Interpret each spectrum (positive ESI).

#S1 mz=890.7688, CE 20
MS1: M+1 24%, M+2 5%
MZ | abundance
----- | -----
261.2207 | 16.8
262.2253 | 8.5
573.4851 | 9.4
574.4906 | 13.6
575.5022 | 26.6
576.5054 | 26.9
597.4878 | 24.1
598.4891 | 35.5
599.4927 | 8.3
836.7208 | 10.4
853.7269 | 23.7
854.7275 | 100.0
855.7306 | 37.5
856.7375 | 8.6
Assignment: Tentative composition C55H102NO7+. What was isolated is the M+2 isotope of that ion. Confidence 0.79. Retention time: 413 s.

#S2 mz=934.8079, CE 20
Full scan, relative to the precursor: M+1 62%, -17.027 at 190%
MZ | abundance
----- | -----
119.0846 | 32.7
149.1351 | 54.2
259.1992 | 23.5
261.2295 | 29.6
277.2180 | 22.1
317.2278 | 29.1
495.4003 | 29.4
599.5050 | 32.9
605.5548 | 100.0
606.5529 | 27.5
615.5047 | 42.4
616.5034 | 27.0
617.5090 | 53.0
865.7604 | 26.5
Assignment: Tentative composition C57H108NO8+. Confidence 0.74. Retention time: 452 s.
Annotated peaks: 616.5034: C39H68O5+•; 605.5548: C39H73O4+; 495.4003: C37H51+; 317.2278: C24H29+; 277.2180: C18H29O2+; 119.0846: C9H11+

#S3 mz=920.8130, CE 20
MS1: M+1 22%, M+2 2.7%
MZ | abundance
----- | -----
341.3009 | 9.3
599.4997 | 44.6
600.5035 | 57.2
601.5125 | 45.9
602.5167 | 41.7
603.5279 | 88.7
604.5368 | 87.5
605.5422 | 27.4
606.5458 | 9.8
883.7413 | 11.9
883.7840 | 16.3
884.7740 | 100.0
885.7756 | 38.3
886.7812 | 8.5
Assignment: Tentative composition C57H108NO7+. What was isolated is the M+2 isotope of that ion. Retention time: 447 s.

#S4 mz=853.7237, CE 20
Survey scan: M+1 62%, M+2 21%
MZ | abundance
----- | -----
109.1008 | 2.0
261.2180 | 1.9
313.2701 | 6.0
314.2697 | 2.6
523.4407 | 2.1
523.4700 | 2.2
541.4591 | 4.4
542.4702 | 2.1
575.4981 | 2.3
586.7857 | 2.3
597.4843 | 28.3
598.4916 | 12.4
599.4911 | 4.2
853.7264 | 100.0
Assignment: Ion C55H97O6+, likely [M+H]+ of C55H96O6; structure open. Confidence 0.72. Retention time: 413 s.
Annotated peaks: 853.7264: C55H97O6+ (precursor); 598.4916: C39H66O4+•; 597.4843: C39H65O4+; 541.4591: C36H61O3+; 523.4700: C33H63O4+; 109.1008: C8H13+

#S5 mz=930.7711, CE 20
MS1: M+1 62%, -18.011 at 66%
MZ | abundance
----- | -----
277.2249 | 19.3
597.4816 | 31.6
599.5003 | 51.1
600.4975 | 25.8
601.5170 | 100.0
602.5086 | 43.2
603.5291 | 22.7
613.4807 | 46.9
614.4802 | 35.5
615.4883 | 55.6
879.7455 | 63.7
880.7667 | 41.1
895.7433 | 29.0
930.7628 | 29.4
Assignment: Tentative composition C57H104NO8+. Confidence 0.80. Retention time: 412 s.
Annotated peaks: 895.7433: C57H99O7+; 880.7667: C53H102NO8+; 615.4883: C38H65NO5+•; 614.4802: C38H64NO5+; 613.4807: C39H65O5+; 601.5170: C39H69O4+; 600.4975: C38H66NO4+; 599.5003: C39H67O4+

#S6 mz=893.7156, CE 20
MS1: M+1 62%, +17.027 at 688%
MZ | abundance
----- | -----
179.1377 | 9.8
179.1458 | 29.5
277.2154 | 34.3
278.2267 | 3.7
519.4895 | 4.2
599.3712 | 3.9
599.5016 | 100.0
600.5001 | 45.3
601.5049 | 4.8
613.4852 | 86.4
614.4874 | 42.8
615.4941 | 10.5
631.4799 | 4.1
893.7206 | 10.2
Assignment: Tentative composition C57H97O7+. Retention time: 410 s.
Annotated peaks: 893.7206: C57H97O7+ (precursor); 615.4941: C39H67O5+; 613.4852: C39H65O5+; 599.5016: C39H67O4+; 519.4895: C38H63+; 277.2154: C18H29O2+

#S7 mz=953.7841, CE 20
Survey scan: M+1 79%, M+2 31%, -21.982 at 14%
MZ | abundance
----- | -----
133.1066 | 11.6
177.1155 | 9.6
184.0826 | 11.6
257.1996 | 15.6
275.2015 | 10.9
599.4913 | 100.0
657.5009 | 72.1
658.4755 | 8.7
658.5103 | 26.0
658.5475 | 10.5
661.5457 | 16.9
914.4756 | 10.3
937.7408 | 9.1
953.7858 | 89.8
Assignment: Tentative composition C59H105N2O7+. This ion alone may not settle the call. Confidence 0.80. Retention time: 431 s.
Annotated peaks: 953.7858: C59H105N2O7+ (precursor); 661.5457: C44H71NO3+•; 657.5009: C40H67NO6+•; 275.2015: C18H27O2+; 257.1996: C17H25N2+; 184.0826: C5H14NO6+

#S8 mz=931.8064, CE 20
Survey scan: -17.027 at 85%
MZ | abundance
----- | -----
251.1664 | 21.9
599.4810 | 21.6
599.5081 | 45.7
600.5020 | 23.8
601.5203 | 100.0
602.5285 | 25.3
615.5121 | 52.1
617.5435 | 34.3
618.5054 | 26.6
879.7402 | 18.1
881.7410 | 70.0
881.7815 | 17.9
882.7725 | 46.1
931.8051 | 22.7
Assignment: Tentative composition C62H107O5+. Retention time: 425 s.

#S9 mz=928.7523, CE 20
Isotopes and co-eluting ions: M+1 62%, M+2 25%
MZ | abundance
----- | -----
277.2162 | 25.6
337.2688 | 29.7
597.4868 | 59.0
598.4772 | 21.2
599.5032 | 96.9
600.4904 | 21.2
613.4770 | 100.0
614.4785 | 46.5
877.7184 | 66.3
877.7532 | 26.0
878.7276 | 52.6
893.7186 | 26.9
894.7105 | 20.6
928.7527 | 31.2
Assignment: Tentative composition C57H102NO8+. Confidence 0.58. Retention time: 394 s.
Annotated peaks: 928.7527: C57H102NO8+ (precursor); 893.7186: C57H97O7+; 878.7276: C56H96NO6+; 877.7184: C56H95NO6+•; 599.5032: C39H67O4+; 597.4868: C39H65O4+; 277.2162: C18H29O2+

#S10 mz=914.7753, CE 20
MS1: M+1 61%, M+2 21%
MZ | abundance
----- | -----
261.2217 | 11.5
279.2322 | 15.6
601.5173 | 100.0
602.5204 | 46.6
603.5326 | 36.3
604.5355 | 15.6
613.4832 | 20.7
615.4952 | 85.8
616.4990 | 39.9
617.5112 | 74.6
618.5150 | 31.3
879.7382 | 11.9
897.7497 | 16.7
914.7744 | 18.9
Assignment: Tentative composition C57H104NO7+. Retention time: 449 s.
Annotated peaks: 914.7744: C57H104NO7+ (precursor); 897.7497: C57H101O7+; 879.7382: C57H99O6+; 617.5112: C39H69O5+; 615.4952: C39H67O5+; 613.4832: C39H65O5+; 603.5326: C39H71O4+; 601.5173: C39H69O4+; 279.2322: C18H31O2+; 261.2217: C18H29O+

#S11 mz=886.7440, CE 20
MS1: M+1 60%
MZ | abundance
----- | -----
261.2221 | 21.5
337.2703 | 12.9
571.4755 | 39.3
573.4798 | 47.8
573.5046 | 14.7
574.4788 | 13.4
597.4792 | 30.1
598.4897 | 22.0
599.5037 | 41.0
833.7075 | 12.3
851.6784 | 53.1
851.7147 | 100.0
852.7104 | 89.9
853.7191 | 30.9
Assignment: Tentative composition C55H100NO7+. Confidence 0.74. Retention time: 392 s.
Annotated peaks: 852.7104: C54H94NO6+; 851.7147: C55H95O6+; 833.7075: C55H93O5+; 599.5037: C39H67O4+; 597.4792: C38H63NO4+•; 573.5046: C34H69O6+; 571.4755: C37H63O4+; 261.2221: C18H29O+

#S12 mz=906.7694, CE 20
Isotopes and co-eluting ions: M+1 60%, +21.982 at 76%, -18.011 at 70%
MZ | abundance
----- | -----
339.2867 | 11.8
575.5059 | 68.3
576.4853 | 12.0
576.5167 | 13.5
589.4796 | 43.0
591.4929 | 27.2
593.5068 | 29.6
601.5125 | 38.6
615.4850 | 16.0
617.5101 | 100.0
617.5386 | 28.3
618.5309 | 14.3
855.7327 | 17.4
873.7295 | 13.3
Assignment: Tentative composition C55H104NO8+. This scan alone may not settle the call. Confidence 0.76. Retention time: 390 s.
Annotated peaks: 855.7327: C54H97NO6+•; 618.5309: C35H72NO7+; 617.5101: C39H69O5+; 615.4850: C35H67O8+; 589.4796: C37H65O5+; 576.5167: C33H70NO6+; 576.4853: C32H66NO7+; 575.5059: C37H67O4+

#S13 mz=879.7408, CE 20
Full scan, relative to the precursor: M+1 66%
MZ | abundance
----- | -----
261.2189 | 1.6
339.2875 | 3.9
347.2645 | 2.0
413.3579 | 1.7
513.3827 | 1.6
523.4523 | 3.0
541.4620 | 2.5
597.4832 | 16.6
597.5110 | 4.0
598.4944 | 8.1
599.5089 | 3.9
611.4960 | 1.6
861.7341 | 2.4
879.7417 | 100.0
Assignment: Tentative composition C57H99O6+. Retention time: 418 s.
Annotated peaks: 879.7417: C57H99O6+ (precursor); 861.7341: C57H97O5+; 598.4944: C39H66O4+•; 597.5110: C36H69O6+; 597.4832: C39H65O4+; 541.4620: C36H61O3+; 523.4523: C36H59O2+; 339.2875: C21H39O3+

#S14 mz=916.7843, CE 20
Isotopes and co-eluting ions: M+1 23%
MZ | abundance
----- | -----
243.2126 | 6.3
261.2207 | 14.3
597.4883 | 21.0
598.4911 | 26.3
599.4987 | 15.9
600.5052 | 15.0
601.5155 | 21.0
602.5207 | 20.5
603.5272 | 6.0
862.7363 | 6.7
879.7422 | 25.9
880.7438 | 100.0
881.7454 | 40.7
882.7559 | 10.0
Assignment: Ion formula C57H104NO7+; adduct and structure open. What was isolated is the M+2 isotope of that ion. Confidence 0.93. Retention time: 418 s.

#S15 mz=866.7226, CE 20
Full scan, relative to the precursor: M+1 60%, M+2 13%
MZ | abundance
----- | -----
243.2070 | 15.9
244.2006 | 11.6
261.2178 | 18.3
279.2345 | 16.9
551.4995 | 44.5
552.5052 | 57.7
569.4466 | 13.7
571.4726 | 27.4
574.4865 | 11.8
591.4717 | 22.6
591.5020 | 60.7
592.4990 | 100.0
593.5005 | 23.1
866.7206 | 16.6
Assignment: Ion formula C55H96NO6+; adduct and structure open. This scan alone may not settle the call. Retention time: 457 s.

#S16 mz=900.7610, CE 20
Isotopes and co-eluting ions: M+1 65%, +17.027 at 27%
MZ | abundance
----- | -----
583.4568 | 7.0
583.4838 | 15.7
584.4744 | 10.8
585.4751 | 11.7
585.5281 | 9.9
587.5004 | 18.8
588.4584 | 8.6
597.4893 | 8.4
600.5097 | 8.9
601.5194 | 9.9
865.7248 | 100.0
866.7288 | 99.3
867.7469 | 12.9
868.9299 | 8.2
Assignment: Tentative composition C56H102NO7+. Class: Glycerolipids. Confidence 0.86. Retention time: 405 s.
Annotated peaks: 866.7288: C55H96NO6+; 865.7248: C56H97O6+; 601.5194: C39H69O4+; 597.4893: C39H65O4+; 588.4584: C36H62NO5+; 587.5004: C38H67O4+; 585.5281: C39H69O3+; 583.4568: C34H63O7+

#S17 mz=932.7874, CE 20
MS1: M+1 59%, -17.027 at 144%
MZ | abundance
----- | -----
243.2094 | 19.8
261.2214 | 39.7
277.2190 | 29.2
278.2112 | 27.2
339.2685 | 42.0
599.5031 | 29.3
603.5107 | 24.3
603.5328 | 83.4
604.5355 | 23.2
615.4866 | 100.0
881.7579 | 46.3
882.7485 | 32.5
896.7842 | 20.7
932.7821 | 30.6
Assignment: Tentative composition C57H106NO8+. Confidence 0.74. Retention time: 431 s.
Annotated peaks: 932.7821: C57H106NO8+ (precursor); 882.7485: C56H100NO6+; 603.5328: C39H71O4+; 599.5031: C39H67O4+; 339.2685: C24H35O+; 278.2112: C17H28NO2+; 261.2214: C18H29O+; 243.2094: C18H27+

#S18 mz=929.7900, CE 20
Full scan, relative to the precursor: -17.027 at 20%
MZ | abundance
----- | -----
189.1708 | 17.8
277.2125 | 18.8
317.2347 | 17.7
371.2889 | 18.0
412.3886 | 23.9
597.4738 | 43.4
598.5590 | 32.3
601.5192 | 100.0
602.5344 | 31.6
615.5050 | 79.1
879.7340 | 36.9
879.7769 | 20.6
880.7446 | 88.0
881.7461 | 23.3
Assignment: Tentative composition C57H105N2O7+. This ion alone may not settle the call. Confidence 0.71. Retention time: 416 s.
Annotated peaks: 880.7446: C56H98NO6+; 879.7769: C53H103N2O7+; 879.7340: C56H97NO6+•; 602.5344: C35H72NO6+; 598.5590: C40H72NO2+; 597.4738: C35H65O7+; 371.2889: C20H39N2O4+; 277.2125: C13H29N2O4+

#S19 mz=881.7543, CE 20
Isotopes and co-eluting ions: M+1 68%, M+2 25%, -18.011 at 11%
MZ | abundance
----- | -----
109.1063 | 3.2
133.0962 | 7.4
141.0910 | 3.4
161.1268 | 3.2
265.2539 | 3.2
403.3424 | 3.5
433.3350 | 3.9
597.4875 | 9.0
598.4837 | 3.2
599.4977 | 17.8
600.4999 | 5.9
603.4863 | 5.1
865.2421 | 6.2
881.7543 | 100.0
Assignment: Tentative composition C57H101O6+. Retention time: 438 s.

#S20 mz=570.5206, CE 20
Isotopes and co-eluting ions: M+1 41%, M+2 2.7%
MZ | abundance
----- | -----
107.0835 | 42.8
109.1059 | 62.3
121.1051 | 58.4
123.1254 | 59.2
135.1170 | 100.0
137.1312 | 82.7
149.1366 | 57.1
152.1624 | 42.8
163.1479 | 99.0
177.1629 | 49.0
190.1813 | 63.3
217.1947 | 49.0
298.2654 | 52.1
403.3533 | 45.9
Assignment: Tentative composition C38H68NO2+. Retention time: 393 s.

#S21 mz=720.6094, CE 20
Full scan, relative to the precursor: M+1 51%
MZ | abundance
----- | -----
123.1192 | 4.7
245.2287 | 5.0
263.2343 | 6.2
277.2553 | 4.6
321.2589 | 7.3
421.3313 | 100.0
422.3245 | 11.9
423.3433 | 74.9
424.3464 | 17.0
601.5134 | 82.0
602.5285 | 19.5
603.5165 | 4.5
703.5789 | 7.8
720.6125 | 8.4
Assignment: Tentative composition C44H82NO6+. This scan alone may not settle the call. Retention time: 389 s.

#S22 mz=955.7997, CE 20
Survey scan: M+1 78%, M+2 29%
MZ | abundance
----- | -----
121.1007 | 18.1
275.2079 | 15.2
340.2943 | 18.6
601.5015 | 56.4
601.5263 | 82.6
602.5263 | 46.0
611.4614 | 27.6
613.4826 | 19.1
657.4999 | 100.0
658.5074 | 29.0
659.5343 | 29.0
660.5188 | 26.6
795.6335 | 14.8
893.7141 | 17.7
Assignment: Tentative composition C59H107N2O7+. This ion alone may not settle the call. Confidence 0.78. Retention time: 448 s.
Annotated peaks: 795.6335: C50H85NO6+•; 660.5188: C40H70NO6+; 659.5343: C40H71N2O5+; 658.5074: C40H68NO6+; 657.4999: C40H67NO6+•; 611.4614: C34H63N2O7+; 601.5015: C35H69O7+; 121.1007: C9H13+

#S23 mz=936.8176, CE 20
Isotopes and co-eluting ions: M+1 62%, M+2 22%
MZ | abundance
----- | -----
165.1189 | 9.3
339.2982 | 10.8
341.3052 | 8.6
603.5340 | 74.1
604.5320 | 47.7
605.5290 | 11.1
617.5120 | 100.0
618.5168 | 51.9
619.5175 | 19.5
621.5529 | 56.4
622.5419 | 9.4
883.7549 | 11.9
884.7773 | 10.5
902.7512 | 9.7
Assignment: Tentative composition C57H110NO8+. Retention time: 420 s.

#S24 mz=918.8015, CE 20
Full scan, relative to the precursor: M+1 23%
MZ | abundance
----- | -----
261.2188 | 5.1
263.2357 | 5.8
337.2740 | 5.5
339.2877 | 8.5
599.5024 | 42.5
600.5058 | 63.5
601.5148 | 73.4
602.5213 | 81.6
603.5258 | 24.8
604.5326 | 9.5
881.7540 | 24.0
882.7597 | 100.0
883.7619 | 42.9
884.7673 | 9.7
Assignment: Ion formula C57H106NO7+; adduct and structure open. What was isolated is the M+2 isotope of that ion. Confidence 0.98. Retention time: 426 s.

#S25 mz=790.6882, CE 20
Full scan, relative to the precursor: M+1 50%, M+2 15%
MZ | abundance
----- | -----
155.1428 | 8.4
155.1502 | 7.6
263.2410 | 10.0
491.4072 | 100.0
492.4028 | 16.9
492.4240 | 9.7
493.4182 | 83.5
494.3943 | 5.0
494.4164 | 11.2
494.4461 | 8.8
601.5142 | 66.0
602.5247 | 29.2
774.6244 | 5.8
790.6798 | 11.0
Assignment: Ion C49H92NO6+, likely [M+NH4]+ of C49H88O6; structure open. Retention time: 454 s.

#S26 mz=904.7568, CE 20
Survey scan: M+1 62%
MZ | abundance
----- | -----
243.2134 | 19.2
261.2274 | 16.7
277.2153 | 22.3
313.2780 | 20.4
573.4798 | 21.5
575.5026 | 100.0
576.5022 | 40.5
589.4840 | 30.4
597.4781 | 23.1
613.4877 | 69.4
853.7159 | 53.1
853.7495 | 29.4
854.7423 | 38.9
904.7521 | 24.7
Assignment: Tentative composition C55H102NO8+. Confidence 0.53. Retention time: 407 s.
Annotated peaks: 904.7521: C55H102NO8+ (precursor); 854.7423: C51H100NO8+; 853.7159: C54H95NO6+•; 589.4840: C37H65O5+; 576.5022: C36H66NO4+; 575.5026: C37H67O4+; 313.2780: C22H35N+•; 277.2153: C18H29O2+

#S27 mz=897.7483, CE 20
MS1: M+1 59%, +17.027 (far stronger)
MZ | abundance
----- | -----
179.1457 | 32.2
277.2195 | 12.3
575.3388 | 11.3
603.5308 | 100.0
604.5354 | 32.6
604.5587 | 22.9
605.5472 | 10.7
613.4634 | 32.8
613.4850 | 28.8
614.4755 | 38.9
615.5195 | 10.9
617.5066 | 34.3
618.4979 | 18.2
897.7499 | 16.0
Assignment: Ion formula C57H101O7+; adduct and structure open. This ion alone may not settle the call. Much of the strong signal is not assigned to this ion. Retention time: 450 s.

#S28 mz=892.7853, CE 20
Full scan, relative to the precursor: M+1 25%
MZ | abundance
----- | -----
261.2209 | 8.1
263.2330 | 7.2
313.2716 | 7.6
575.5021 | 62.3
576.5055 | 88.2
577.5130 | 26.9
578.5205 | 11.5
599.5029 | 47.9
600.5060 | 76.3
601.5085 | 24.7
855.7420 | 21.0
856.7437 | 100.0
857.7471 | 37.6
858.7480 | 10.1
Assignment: Ion formula C55H104NO7+; adduct and structure open. What was isolated is the M+2 isotope of that ion. Retention time: 423 s.

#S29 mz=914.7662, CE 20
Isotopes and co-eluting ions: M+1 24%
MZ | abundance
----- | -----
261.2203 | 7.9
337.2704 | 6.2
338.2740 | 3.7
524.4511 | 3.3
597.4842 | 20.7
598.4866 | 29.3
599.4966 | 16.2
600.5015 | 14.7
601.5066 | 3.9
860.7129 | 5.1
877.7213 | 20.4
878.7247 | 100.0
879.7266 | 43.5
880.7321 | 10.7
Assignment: Tentative composition C57H102NO7+. What was isolated is the M+2 isotope of that ion. Confidence 0.78. Retention time: 399 s.

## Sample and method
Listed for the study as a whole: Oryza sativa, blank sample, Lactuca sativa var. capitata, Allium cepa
Instrument: Waters Xevo G2 Q-Tof
Sample: tissue: seed; organism: Cucurbita maxima
Dataset: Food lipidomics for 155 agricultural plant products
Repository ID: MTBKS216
